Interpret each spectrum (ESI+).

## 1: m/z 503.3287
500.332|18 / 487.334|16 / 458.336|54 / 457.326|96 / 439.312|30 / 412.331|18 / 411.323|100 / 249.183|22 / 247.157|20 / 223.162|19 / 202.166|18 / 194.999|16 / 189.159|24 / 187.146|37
Mass differences fit CH2O2 to 457.326, CH2O2 + H2O to 439.312. Tentative formulas, best first: C29H47N2O3S+ 0.34. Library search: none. Observed at 5.5 min.

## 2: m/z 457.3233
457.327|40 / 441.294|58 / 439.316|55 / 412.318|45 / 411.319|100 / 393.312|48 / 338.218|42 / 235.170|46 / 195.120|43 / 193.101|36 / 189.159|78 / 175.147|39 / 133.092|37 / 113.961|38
Mass differences fit H2O to 439.316, CH2O2 to 411.319. Tentative formulas, best first: C24H45N2O6+ 0.26. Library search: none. Observed at 5.5 min.

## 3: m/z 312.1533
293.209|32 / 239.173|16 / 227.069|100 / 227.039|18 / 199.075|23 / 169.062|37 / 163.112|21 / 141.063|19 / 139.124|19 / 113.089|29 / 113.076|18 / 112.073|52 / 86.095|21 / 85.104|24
By mass alone: 139.124 C8H15N2+, 86.095 C5H12N+. Commonly read as 86.095 (leucine or isoleucine immonium), though other structures fit. No confident formula. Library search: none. Observed at 5.5 min.

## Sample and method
Organism: Homo sapiens
Mass spectrometer: maXis
Preparation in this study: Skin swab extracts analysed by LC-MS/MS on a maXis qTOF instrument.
Material: skin swab extract
Dataset: skin swabs
Keywords: skin swabs, lesions
Repository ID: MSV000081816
